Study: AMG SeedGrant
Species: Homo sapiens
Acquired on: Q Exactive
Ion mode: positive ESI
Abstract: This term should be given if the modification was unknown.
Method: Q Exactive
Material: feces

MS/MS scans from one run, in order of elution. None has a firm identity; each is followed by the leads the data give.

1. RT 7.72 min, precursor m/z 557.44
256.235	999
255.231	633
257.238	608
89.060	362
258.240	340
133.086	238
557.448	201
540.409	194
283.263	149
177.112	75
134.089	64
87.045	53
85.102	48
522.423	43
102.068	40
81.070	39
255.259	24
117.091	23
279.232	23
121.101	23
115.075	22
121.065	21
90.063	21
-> Fragments with one fitting formula: 89.060 C4H9O2+, 87.045 C4H7O2+. Possible markers: 89.060 (polyethylene glycol unit). No confident formula. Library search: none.

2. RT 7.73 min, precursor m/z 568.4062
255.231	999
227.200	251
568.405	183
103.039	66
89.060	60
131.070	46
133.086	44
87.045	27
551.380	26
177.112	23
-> Fragments with one fitting formula: 103.039 C4H7O3+, 89.060 C4H9O2+. No confident formula. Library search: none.

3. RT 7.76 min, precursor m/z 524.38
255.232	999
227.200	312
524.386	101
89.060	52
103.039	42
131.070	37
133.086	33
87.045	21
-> Fragments with one fitting formula: 89.060 C4H9O2+. No confident formula. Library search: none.

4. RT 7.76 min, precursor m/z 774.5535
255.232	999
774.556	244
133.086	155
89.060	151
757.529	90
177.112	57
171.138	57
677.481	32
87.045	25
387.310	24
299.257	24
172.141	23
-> Fragments with one fitting formula: 89.060 C4H9O2+. Possible markers: 89.060 (polyethylene glycol unit). No confident formula. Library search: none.

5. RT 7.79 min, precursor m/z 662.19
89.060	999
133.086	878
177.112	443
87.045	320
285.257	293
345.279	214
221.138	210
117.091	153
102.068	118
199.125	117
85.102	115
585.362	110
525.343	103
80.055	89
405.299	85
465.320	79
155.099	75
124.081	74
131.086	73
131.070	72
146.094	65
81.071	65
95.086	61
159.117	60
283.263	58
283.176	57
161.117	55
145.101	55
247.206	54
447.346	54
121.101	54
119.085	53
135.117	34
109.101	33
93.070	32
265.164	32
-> Fragments with one fitting formula: 117.091 C6H13O2+, 89.060 C4H9O2+, 87.045 C4H7O2+. Possible markers: 89.060 (polyethylene glycol unit). No confident formula. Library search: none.

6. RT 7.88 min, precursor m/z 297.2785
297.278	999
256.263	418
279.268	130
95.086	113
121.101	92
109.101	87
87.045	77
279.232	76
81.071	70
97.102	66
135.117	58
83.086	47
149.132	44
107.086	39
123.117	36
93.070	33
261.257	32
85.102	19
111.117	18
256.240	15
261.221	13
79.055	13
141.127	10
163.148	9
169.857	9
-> Fragments with one fitting formula: 109.101 C8H13+, 95.086 C7H11+, 87.045 C4H7O2+. No confident formula. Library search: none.

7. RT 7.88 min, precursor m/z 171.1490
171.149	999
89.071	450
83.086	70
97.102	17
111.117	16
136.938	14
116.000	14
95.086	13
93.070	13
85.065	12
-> Fragments with one fitting formula: 89.071 C3H9N2O+, 83.086 C6H11+. No confident formula. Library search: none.

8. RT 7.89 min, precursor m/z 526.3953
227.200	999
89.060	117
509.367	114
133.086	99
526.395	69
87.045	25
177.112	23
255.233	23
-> Fragments with one fitting formula: 89.060 C4H9O2+. No confident formula. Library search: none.

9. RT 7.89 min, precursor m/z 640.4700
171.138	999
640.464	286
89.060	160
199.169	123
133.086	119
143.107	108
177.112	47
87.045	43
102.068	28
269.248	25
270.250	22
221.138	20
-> Fragments with one fitting formula: 171.138 C10H19O2+, 143.107 C8H15O2+, 89.060 C4H9O2+. Possible markers: 89.060 (polyethylene glycol unit). No confident formula. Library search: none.

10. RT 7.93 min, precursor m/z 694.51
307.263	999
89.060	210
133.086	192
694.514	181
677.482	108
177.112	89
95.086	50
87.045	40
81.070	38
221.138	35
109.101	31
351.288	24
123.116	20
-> Fragments with one fitting formula: 95.086 C7H11+, 89.060 C4H9O2+. Possible markers: 89.060 (polyethylene glycol unit). No confident formula. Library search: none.

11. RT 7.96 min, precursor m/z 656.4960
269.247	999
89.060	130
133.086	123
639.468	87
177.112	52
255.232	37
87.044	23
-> Fragments with one fitting formula: 89.060 C4H9O2+. No confident formula. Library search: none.

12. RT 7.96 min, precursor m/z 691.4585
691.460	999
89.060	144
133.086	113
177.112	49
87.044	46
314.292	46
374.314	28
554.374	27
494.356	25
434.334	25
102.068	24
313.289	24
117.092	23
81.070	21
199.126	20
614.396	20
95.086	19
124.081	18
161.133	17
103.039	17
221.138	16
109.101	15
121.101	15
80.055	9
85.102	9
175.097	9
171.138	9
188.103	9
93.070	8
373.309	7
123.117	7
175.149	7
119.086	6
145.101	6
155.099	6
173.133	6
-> Fragments with one fitting formula: 117.092 C6H13O2+, 89.060 C4H9O2+, 87.044 C4H7O2+. Possible markers: 89.060 (polyethylene glycol unit). No confident formula. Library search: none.

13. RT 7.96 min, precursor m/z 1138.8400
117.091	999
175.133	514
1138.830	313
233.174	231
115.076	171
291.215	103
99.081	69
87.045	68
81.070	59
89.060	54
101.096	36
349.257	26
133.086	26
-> Fragments with one fitting formula: 117.091 C6H13O2+, 115.076 C6H11O2+, 99.081 C6H11O+. No confident formula. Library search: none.

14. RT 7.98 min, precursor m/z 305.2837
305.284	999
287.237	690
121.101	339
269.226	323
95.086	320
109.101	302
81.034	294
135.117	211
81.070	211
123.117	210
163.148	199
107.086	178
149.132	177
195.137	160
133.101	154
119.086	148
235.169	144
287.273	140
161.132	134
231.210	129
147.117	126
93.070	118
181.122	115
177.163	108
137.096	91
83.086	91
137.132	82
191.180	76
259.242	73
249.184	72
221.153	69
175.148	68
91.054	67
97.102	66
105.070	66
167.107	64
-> Fragments with one fitting formula: 121.101 C9H13+, 109.101 C8H13+, 95.086 C7H11+. No confident formula. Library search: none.

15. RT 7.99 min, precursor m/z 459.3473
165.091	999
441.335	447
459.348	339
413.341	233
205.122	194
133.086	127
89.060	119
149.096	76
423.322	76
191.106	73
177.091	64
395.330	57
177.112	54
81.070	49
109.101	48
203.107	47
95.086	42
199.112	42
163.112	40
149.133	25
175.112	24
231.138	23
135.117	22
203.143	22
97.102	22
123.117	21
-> Fragments with one fitting formula: 149.096 C10H13O+, 89.060 C4H9O2+. No confident formula. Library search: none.
